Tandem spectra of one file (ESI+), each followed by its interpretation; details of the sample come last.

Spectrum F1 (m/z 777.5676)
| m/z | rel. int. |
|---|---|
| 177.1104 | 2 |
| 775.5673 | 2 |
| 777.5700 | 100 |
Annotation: The ion is C40H82NaO12+. Another ion of the same compound would help confirm this. tR 11.0 min.

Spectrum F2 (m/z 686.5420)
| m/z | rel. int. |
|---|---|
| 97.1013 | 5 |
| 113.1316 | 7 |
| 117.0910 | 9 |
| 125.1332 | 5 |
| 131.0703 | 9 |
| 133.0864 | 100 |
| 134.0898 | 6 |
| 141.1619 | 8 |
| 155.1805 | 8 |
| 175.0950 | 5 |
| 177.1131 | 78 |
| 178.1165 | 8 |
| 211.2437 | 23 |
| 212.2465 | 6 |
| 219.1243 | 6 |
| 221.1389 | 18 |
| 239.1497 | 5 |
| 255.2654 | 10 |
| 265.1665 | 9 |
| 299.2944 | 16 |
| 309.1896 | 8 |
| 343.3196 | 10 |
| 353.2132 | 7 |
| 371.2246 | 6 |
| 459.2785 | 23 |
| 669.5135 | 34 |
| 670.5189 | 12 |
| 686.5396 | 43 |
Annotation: C35H76NO11+; most likely C35H72O11 as [M+NH4]+. No structure assigned. A better scan would help confirm this. Estimated probability 0.77. tR 9.8 min.
Structure candidates for C35H72O11 [M+NH4]+, most likely first: CCCCCCCCCCCCCCCOCCOCCOCCOCCOCCOCCOCCOCCOCCOCCO: 0.33 | not listed: 0.67
Peaks: 97.1013 C7H13+ | 113.1316 C8H17+ | 117.0910 C6H13O2+ | 125.1332 C9H17+ | 131.0703 C6H11O3+ | 133.0864 C6H13O3+ | 141.1619 C10H21+ | 155.1805 C11H23+ | 175.0950 C8H15O4+ | 177.1131 C8H17O4+ | 211.2437 C15H31+ | 219.1243 C10H19O5+ | 221.1389 C10H21O5+ | 239.1497 C10H23O6+ | 255.2654 C17H35O+ | 265.1665 C12H25O6+ | 299.2944 C19H39O2+ | 309.1896 C14H29O7+ | 343.3196 C21H43O3+ | 459.2785 C20H43O11+ | 669.5135 C35H73O11+ (loss of NH3) | 686.5396 C35H76NO11+ (precursor)

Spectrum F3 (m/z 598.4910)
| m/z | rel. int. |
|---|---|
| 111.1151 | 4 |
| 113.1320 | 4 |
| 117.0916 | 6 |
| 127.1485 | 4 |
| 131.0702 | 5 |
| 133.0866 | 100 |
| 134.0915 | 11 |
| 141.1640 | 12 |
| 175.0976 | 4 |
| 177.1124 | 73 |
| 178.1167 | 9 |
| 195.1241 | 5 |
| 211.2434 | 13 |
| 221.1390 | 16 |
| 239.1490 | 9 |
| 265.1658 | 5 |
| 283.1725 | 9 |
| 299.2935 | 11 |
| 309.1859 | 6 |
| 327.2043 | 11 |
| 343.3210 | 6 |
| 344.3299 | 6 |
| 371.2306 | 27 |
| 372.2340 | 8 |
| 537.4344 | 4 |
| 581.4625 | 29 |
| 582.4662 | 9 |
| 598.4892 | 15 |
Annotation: Tentatively CCCCCCCCCCCCCCCOCCOCCOCCOCCOCCOCCOCCOCCO or a related isomer (C31H64O9, [M+NH4]+). Likely class: Organooxygen compounds. Estimated probability 0.51. tR 9.9 min.
Structure candidates for C31H64O9 [M+NH4]+, most likely first: CCCCCCCCCCCCCCCOCCOCCOCCOCCOCCOCCOCCOCCO: 0.41 | not listed: 0.59
Peaks: 111.1151 C8H15+ | 113.1320 C8H17+ | 117.0916 C6H13O2+ | 131.0702 C6H11O3+ | 141.1640 C10H21+ | 175.0976 C8H15O4+ | 195.1241 C8H19O5+ | 211.2434 C15H31+ | 239.1490 C10H23O6+ | 265.1658 C12H25O6+ | 283.1725 C12H27O7+ | 299.2935 C19H39O2+ | 371.2306 C16H35O9+ | 537.4344 C29H61O8+ (loss of C2H7NO) | 581.4625 C31H65O9+ (loss of NH3) | 598.4892 C31H68NO9+ (precursor)

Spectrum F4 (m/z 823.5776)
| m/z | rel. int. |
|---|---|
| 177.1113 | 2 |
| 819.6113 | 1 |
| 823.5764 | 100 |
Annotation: C41H84NaO14+; most likely C41H84O14 as [M+Na]+. No structure assigned. Likely class: Organooxygen compounds. Another ion of the same compound would help confirm this. Estimated probability 0.84. tR 9.7 min.
Peaks: 177.1113 C8H17O4+ | 823.5764 C41H84NaO14+ (precursor)

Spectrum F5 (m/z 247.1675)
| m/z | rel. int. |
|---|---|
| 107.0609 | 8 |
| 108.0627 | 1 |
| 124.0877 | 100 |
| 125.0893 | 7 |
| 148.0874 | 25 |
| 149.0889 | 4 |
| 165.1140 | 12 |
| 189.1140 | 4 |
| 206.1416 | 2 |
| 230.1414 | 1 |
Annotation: Best ion formula, uncertain: C12H19N6+. Estimated probability 0.74. tR 14.2 min.
Peaks: 107.0609 C6H7N2+ | 124.0877 C6H10N3+ | 148.0874 C8H10N3+ (loss of C4H9N3) | 165.1140 C8H13N4+ (loss of C4H6N2)

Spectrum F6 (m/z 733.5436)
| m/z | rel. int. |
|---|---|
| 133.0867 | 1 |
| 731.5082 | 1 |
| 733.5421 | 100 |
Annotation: Tentatively CCCCCCCCCCCCCCCCCCOCCOCCOCCOCCOCCOCCOCCOCCOCCOCCO or a related isomer (C38H78O11, [M+Na]+). Another ion of the same compound would help confirm this. Estimated probability 0.51. tR 11.1 min.

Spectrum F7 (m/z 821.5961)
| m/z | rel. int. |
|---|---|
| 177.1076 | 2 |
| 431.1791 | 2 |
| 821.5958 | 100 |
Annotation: The ion is C42H86NaO13+. Another ion of the same compound would help confirm this. tR 11.0 min.

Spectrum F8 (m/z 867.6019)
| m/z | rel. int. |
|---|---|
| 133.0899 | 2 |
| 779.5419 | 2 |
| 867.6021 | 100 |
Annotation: Best ion formula, uncertain: C43H88NaO15+. A better scan would help confirm this. Estimated probability 0.78. tR 9.7 min.

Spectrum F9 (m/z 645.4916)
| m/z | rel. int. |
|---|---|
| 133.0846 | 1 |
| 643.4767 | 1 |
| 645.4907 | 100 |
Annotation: The ion is C34H70NaO9+. Another ion of the same compound would help confirm this. tR 11.2 min.

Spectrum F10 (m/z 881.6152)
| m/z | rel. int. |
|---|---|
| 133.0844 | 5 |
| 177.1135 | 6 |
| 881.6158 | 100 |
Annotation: C44H90NaO15+; most likely C44H90O15 as [M+Na]+. No structure assigned. Another ion of the same compound would help confirm this. Estimated probability 0.84. tR 10.1 min.
Peaks: 133.0844 C6H13O3+ | 177.1135 C8H17O4+ | 881.6158 C44H90NaO15+ (precursor)

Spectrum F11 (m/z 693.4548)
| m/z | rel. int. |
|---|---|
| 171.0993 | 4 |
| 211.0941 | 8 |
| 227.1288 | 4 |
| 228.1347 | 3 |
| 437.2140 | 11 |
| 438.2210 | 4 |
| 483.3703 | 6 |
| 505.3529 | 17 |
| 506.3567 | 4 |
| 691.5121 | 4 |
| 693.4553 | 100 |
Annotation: Best ion formula, uncertain: C37H66NaO10+. tR 10.8 min.
Peaks: 171.0993 C7H16NaO3+ | 227.1288 C12H19O4+ | 437.2140 C21H34NaO8+ | 693.4553 C37H66NaO10+ (precursor)

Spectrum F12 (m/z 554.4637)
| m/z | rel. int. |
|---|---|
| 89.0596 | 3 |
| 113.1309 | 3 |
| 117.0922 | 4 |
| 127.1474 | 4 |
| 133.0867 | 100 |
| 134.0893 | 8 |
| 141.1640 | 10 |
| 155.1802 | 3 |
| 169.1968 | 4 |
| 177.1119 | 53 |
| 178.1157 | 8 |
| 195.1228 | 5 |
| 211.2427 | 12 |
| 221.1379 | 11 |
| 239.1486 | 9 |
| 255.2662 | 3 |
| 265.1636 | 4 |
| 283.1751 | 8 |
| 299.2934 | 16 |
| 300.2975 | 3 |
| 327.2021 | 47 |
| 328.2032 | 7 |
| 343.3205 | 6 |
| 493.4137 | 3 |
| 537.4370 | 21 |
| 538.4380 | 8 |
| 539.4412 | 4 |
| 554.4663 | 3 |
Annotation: Tentatively CCCCCCCCCCCCCCCOCCOCCOCCOCCOCCOCCOCCO or a related isomer (C29H60O8, [M+NH4]+). Likely class: Organooxygen compounds. Estimated probability 0.55. tR 9.9 min.
Structure candidates for C29H60O8 [M+NH4]+, most likely first: CCCCCCCCCCCCCCCOCCOCCOCCOCCOCCOCCOCCO: 0.55 | not listed: 0.45
Peaks: 117.0922 C6H13O2+ | 127.1474 C9H19+ | 141.1640 C10H21+ | 195.1228 C8H19O5+ | 211.2427 C15H31+ | 239.1486 C10H23O6+ | 283.1751 C12H27O7+ | 299.2934 C19H39O2+ | 327.2021 C14H31O8+ | 537.4370 C29H61O8+ (loss of NH3) | 554.4663 C29H64NO8+ (precursor)

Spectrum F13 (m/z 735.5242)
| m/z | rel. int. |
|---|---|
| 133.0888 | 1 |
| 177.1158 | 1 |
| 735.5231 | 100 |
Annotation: The ion is C37H76NaO12+. Another ion of the same compound would help confirm this. tR 9.7 min.

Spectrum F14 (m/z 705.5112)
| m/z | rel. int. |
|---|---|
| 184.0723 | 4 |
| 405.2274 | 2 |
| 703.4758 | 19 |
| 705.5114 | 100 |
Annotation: The ion is C36H74NaO11+. Another ion of the same compound would help confirm this. tR 10.2 min.

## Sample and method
Species named by the depositors: Homo sapiens
Instrument: maXis
Preparation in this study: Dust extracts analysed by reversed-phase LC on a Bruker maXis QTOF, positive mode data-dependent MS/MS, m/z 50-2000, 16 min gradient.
Health: no asthma
Material: child mattress dust
Data set: Mattress Dust
